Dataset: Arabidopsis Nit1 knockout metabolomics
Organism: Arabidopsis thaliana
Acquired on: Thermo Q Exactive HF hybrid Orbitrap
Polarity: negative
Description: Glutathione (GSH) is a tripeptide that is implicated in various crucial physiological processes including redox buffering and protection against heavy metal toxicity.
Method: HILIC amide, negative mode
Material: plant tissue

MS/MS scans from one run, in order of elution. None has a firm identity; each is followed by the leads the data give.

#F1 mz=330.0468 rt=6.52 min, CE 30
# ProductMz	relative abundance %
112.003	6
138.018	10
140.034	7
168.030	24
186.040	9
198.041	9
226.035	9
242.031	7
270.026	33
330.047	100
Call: Unknown.

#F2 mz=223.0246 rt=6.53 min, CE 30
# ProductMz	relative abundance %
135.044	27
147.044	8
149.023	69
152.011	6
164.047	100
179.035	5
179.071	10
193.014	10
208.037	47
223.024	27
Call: Likely formula C10H8O6 ([M-H]-, ion C10H7O6-). The spectrum may be mixed.

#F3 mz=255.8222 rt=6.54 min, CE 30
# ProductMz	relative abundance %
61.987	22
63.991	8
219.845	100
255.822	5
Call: Reads as inorganic or metal-containing ion. Confidence 0.80.

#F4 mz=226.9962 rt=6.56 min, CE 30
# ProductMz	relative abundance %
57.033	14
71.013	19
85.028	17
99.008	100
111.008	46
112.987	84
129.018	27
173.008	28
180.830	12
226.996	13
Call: Likely formula C6H9ClO7 ([M-H]-, ion C6H8ClO7-). Confidence 0.81.
Candidates, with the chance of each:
- O=C1OC(C(O)CO)C2(O)OC12O as [M+Cl]-, p=0.08
- 5-[(1S)-1,2-dihydroxyethyl]-4-hydroperoxyoxolane-2,3-dione, O=C1OC(C(O)CO)C(OO)C1=O as [M+Cl]-, p=0.07
- 5-[(1S)-1,2-dihydroxyethyl]-3,3-dihydroxyoxolane-2,4-dione, O=C1OC(C(O)CO)C(=O)C1(O)O as [M+Cl]-, p=0.06
- O=C(O)C(O)C(O)C(Cl)C(O)C(=O)O as [M-H]- (in silico), p=0.04
- none of these, p=0.75
Peak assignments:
- 226.996: precursor
- 173.008: C6H5O6-
- 129.018: C5H5O4-
- 112.987: C4HO4-
- 111.008: C5H3O3-
- 99.008: C4H3O3-
- 85.028: C4H5O2-
- 71.013: C3H3O2-
- 57.033: C3H5O-

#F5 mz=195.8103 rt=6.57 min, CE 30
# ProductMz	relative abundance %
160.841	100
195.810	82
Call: Reads as inorganic or metal-containing ion. Confidence 0.80.

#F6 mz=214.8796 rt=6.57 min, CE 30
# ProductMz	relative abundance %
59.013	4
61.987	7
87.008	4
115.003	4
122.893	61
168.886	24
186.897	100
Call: Reads as inorganic or metal-containing ion. Confidence 0.80.

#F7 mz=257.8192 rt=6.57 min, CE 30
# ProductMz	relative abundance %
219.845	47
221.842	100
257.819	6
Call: Reads as inorganic or metal-containing ion. This scan alone may not settle the call. Confidence 0.78.

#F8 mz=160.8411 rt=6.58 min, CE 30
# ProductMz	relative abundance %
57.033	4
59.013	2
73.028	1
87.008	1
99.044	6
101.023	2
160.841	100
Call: Unknown.
